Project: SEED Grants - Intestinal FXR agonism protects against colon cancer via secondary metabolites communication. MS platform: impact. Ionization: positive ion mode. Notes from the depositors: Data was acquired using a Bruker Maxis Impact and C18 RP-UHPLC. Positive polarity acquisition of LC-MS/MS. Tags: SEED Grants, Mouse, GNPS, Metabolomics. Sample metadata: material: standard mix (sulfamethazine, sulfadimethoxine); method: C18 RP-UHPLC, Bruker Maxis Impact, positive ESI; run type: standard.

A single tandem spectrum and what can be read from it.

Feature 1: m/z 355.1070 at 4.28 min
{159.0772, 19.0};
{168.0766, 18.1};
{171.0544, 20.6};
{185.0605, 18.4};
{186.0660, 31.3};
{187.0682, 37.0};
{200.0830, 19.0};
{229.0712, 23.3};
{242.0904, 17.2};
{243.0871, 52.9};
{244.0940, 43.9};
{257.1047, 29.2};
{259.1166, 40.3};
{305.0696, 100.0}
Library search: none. Formula: undetermined.
